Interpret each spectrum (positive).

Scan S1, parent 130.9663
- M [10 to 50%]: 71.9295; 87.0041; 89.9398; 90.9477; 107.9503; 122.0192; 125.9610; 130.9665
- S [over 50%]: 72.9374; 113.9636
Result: Likely inorganic or metal-containing ion. Estimated probability 0.80. RT 1.7 min.

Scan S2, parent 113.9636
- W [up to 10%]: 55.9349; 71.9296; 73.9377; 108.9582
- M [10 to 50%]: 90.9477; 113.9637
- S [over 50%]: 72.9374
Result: Likely inorganic or metal-containing ion. Estimated probability 0.80. RT 1.6 min.

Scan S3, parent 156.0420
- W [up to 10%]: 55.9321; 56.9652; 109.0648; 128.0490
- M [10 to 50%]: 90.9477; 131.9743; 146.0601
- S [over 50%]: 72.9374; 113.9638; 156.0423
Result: The ion is C8H7NNaO+. This ion alone may not settle the call. Some main peaks are unassigned, so the spectrum may be mixed. RT 1.2 min.

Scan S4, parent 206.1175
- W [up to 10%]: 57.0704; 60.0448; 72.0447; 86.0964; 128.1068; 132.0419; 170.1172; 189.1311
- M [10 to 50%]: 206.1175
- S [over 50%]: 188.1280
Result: Tentative composition C12H16NO2+. This scan alone may not settle the call. Some main peaks are unassigned, so the spectrum may be mixed. RT 0.4 min.

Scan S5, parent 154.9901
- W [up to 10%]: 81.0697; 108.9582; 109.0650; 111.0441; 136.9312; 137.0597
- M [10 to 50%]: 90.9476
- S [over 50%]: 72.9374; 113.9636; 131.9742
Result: Likely inorganic or metal-containing ion. Estimated probability 0.80. RT 0.7 min.

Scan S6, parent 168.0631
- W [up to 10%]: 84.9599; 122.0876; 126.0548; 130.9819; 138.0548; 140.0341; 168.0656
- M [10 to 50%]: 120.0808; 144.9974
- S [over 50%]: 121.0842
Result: The ion is C6H11NNaO3+. This ion alone may not settle the call. Some main peaks are unassigned, so the spectrum may be mixed. RT 0.5 min.

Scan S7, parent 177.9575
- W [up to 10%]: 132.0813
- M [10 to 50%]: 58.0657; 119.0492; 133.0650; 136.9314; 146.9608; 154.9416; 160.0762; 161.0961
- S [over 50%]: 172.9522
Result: Likely inorganic or metal-containing ion. Estimated probability 0.80. RT 0.6 min.

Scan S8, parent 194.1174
- W [up to 10%]: 84.9598; 105.0699; 107.0494; 136.0473; 151.8839; 157.8522; 188.9243
- M [10 to 50%]: 58.0656 [C3H8N+ (loss of C8H8O2)]
- S [over 50%]: 135.0440 [C8H7O2+ (loss of C3H9N)]; 194.1174 [precursor]
Result: [M]+ of C11H16NO2; best candidate, uncertain: (4-carboxyphenyl)methyl-trimethylazanium, C[N+](C)(C)Cc1ccc(C(=O)O)cc1. Estimated probability 0.57. RT 1.6 min.
Structure candidates for C11H16NO2 [M]+, most likely first: (4-carboxyphenyl)methyl-trimethylazanium, C[N+](C)(C)Cc1ccc(C(=O)O)cc1, p=0.57; (3-carboxyphenyl)methyl-trimethylazanium, C[N+](C)(C)Cc1cccc(C(=O)O)c1, p=0.06; other, p=0.37

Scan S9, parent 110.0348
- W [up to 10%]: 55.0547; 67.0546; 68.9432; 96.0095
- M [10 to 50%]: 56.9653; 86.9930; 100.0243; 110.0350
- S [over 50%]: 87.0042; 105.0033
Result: The ion is C4H4N3O+. May be an in-source fragment. Some main peaks are unassigned, so the spectrum may be mixed. RT 0.5 min.

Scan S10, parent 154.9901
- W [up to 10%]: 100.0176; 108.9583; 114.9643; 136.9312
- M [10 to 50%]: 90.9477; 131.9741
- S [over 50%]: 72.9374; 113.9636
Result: Likely inorganic or metal-containing ion. Estimated probability 0.80. RT 1.8 min.

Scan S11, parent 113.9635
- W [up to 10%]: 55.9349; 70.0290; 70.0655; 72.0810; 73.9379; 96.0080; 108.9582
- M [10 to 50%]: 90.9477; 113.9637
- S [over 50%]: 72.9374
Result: Probably not a sample metabolite as such: iron adduct ion, FeC2H4NO+. Estimated probability 0.97. RT 0.4 min.

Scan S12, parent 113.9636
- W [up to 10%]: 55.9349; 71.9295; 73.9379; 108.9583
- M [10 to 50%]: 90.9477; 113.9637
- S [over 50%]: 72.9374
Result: Likely inorganic or metal-containing ion. Estimated probability 0.80. RT 1.1 min.

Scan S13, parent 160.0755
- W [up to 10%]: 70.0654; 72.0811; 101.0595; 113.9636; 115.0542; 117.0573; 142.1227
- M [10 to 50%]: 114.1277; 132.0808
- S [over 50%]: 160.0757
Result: Likely formula C10H9NO ([M+H]+, ion C10H10NO+). RT 0.4 min.

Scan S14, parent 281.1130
- W [up to 10%]: 77.9454; 78.0792; 132.0806 [C9H10N+ (loss of C4H7NO5)]; 157.8028; 210.8730; 262.1069; 281.1119 [precursor]
- M [10 to 50%]: 234.1117
- S [over 50%]: 120.0808 [C8H10N+ (loss of C5H7NO5)]; 134.0965 [C9H12N+ (loss of C4H5NO5)]
Result: Tentative composition C13H17N2O5+. Likely class: Carboxylic acids and derivatives. Estimated probability 0.59. RT 0.5 min.
Structure candidates for C13H16N2O5 [M+H]+, most likely first: H-phe-asp-oh, NC(Cc1ccccc1)C(=O)NC(CC(=O)O)C(=O)O, p=0.43; other, p=0.57

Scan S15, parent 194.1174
- W [up to 10%]: 84.9598; 105.0699 [C8H9+ (loss of C3H7NO2)]; 107.0493 [C7H7O+ (loss of C4H9NO)]; 136.0471; 167.1499; 170.9143; 188.9242
- M [10 to 50%]: 58.0656 [C3H8N+ (loss of C8H8O2)]
- S [over 50%]: 135.0440 [C8H7O2+ (loss of C3H9N)]; 194.1175 [precursor]
Result: [M]+ of C11H16NO2; best candidate, uncertain: (4-carboxyphenyl)methyl-trimethylazanium, C[N+](C)(C)Cc1ccc(C(=O)O)cc1. Estimated probability 0.56. RT 1.1 min.
Structure candidates for C11H16NO2 [M]+, most likely first: (4-carboxyphenyl)methyl-trimethylazanium, C[N+](C)(C)Cc1ccc(C(=O)O)cc1, p=0.56; (3-carboxyphenyl)methyl-trimethylazanium, C[N+](C)(C)Cc1cccc(C(=O)O)c1, p=0.06; other, p=0.38

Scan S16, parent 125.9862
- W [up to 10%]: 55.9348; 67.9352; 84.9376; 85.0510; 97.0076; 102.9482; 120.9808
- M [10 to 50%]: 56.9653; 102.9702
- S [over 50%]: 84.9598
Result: Probably not a sample metabolite as such: calcium adduct ion, CaC3H4NO2+. Estimated probability 0.65. RT 1.1 min.

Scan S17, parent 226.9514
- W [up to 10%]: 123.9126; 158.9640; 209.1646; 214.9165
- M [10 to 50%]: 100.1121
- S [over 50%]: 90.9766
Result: Likely inorganic or metal-containing ion. Estimated probability 0.80. RT 1.3 min.

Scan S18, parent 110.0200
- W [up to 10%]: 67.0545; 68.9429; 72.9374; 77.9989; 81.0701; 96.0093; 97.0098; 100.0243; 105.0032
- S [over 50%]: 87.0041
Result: Probably not a sample metabolite as such: magnesium adduct ion, MgC2H4N3O+. Estimated probability 0.92. RT 1.2 min.

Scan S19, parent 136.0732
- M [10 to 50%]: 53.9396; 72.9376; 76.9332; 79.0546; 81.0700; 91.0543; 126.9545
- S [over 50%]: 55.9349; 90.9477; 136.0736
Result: Likely inorganic or metal-containing ion. Estimated probability 0.80. RT 0.9 min.

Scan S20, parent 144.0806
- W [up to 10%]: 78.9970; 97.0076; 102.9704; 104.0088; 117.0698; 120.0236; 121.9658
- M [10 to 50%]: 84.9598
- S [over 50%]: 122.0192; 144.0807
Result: Tentative composition C10H10N+. The call may need more than this one scan. RT 1.3 min.

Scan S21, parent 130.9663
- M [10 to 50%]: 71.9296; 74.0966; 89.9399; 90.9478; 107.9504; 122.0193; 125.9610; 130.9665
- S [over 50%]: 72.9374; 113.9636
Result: Likely inorganic or metal-containing ion. Estimated probability 0.80. RT 1.2 min.

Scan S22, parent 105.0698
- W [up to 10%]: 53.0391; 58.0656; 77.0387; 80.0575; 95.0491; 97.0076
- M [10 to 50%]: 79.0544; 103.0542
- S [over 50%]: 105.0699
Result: The ion is C8H9+. May be an in-source fragment. RT 0.6 min.

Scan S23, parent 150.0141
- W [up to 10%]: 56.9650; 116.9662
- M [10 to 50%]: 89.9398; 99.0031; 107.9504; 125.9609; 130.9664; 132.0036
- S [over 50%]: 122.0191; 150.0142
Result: Precursor loses H2O to 132.0036, CO to 122.0191. RT 0.8 min.

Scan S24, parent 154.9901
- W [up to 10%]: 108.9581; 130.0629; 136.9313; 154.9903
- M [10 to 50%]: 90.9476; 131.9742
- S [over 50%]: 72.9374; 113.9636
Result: Likely inorganic or metal-containing ion. Estimated probability 0.80. RT 1.2 min.

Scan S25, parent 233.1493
- W [up to 10%]: 56.0500 [C3H6N+ (loss of C7H15NO4)]; 58.0655; 84.9598; 101.0711 [C4H9N2O+ (loss of C6H12O3)]; 214.1438
- M [10 to 50%]: 86.0965 [C5H12N+ (loss of C5H9NO4)]; 132.1020 [C6H14NO2+ (loss of C4H7NO2)]; 187.1441 [C9H19N2O2+ (loss of CH2O2)]; 233.1498 [precursor]
- S [over 50%]: 74.0603 [C3H8NO+ (loss of C7H13NO3)]
Result: Likely formula C10H20N2O4 ([M+H]+, ion C10H21N2O4+). Likely class: Carboxylic acids and derivatives. Estimated probability 0.98. RT 0.5 min.
Structure candidates for C10H20N2O4 [M+H]+, most likely first: Threonylleucine, CC(C)CC(NC(=O)C(N)C(C)O)C(=O)O, p=0.30; Thr-Ile, CCC(C)C(NC(=O)C(N)C(C)O)C(=O)O, p=0.10; other, p=0.60

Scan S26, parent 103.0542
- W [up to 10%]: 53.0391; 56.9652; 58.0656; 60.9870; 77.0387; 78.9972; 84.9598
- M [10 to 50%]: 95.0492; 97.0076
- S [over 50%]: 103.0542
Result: The ion is C8H7+. This ion alone may not settle the call. RT 0.5 min.

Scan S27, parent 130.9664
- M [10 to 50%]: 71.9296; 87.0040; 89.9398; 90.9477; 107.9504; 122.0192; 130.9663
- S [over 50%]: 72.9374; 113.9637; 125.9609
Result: Likely inorganic or metal-containing ion. Estimated probability 0.80. RT 0.7 min.

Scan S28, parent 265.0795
- W [up to 10%]: 86.0965 [C5H12N+ (loss of C5H2NNaO5)]; 139.0357; 218.1378; 247.1366
- M [10 to 50%]: 150.0774; 200.1282; 228.1236; 246.1334
- S [over 50%]: 149.0322 [C5H6N2NaO2+ (loss of C5H8O3)]; 265.0796 [precursor]
Result: [M+Na]+ of C10H14N2O5; best candidate, uncertain: Thymidine, Cc1cn(C2CC(O)C(CO)O2)c(=O)[nH]c1=O. Likely class: Pyrimidine nucleosides. Estimated probability 0.52. RT 0.5 min.
Structure candidates for C10H14N2O5 [M+Na]+, most likely first: Thymidine, Cc1cn(C2CC(O)C(CO)O2)c(=O)[nH]c1=O, p=0.52; Cc1cn(C2OCC(O)C2CO)c(=O)nc1O, p=0.07; other, p=0.41

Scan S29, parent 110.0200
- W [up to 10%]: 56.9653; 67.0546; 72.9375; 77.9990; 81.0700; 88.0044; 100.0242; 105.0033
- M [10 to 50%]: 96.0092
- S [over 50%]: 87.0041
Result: Probably not a sample metabolite as such: magnesium adduct ion, MgC2H4N3O+. This scan alone may not settle the call. Estimated probability 0.89. RT 0.7 min.

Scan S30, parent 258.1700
- W [up to 10%]: 172.9182
- M [10 to 50%]: 84.0810 [C5H10N+ (loss of C8H14O4)]; 123.1167 [C9H15+ (loss of C4H9NO4)]; 140.0681
- S [over 50%]: 58.0656 [C3H8N+]; 258.1700 [precursor]
Result: Likely formula C13H23NO4 ([M+H]+, ion C13H24NO4+). Estimated probability 0.75. RT 0.7 min.
Structure candidates for C13H23NO4 [M+H]+, most likely first: 4-oxo-4-(2,2,6,6-tetramethylpiperidin-4-yl)oxybutanoic acid, CC1(C)CC(OC(=O)CCC(=O)O)CC(C)(C)N1, p=0.24; COC(=O)CC(=O)OC1CC(C)(C)NC(C)(C)C1, p=0.07; other, p=0.69

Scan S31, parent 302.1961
- W [up to 10%]: 81.0700 [C6H9+]; 84.0808 [C5H10N+ tetrahydropyridinium (piperidine type)]; 85.0647 [C5H9O+]; 86.0965 [C5H12N+]; 110.0712; 169.7892
- M [10 to 50%]: 145.0495 [C6H9O4+ (piece *CCOC(=O)CCC(=O)O)]; 162.0764 [C6H12NO4+ (loss of C9H16O)]
- S [over 50%]: 202.1073 [C9H16NO4+ (loss of C6H12O)]; 302.1961 [precursor]
Result: [M+H]+ of C15H27NO5, probably CC1(C)CC(O)CC(C)(C)N1CCOC(=O)CCC(=O)O. Estimated probability 0.73. RT 0.5 min.
Structure candidates for C15H27NO5 [M+H]+, most likely first: CC1(C)CC(O)CC(C)(C)N1CCOC(=O)CCC(=O)O, p=0.73; other, p=0.27

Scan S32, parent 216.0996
- W [up to 10%]: 65.9429; 68.9694; 121.0646 [C8H9O+ (loss of C3H6NNaO)]; 143.0683; 146.0680
- M [10 to 50%]: 72.0810 [C4H10N+ (loss of C7H5NaO2)]; 116.0708 [C5H10NO2+ (loss of C6H5Na)]; 216.0993 [precursor]
- S [over 50%]: 157.0260 [C8H6NaO2+ (loss of C3H9N)]
Result: Likely formula C11H15NO2 ([M+Na]+, ion C11H15NNaO2+). This scan alone may not settle the call. Estimated probability 0.75. RT 0.6 min.

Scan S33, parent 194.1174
- W [up to 10%]: 84.9598; 102.9701; 107.0487 [C7H7O+ (loss of C4H9NO)]; 148.0748; 170.9141; 176.1070 [C11H14NO+ (loss of H2O)]
- M [10 to 50%]: 58.0656 [C3H8N+ (loss of C8H8O2)]; 188.9247
- S [over 50%]: 135.0440 [C8H7O2+ (loss of C3H9N)]; 194.1175 [precursor]
Result: [M]+ of C11H16NO2; best candidate, uncertain: (4-carboxyphenyl)methyl-trimethylazanium, C[N+](C)(C)Cc1ccc(C(=O)O)cc1. Estimated probability 0.66. RT 0.6 min.
Structure candidates for C11H16NO2 [M]+, most likely first: (4-carboxyphenyl)methyl-trimethylazanium, C[N+](C)(C)Cc1ccc(C(=O)O)cc1, p=0.66; (3-carboxyphenyl)methyl-trimethylazanium, C[N+](C)(C)Cc1cccc(C(=O)O)c1, p=0.03; other, p=0.31

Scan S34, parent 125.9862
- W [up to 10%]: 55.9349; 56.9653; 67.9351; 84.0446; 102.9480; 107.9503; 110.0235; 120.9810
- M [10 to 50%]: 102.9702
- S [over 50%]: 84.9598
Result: Probably not a sample metabolite as such: calcium adduct ion, CaC3H4NO2+. Estimated probability 0.65. RT 0.6 min.

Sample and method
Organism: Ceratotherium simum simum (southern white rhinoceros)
Mass spectrometer: Q Exactive
Study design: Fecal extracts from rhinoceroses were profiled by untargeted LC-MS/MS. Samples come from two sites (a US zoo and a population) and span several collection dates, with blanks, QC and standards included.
Extract: methanol-water (1:1)
Health: healthy
Material: feces
Sex: female
Method: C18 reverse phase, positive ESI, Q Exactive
Project: SD Zoo - Rhino fecal samples 2019
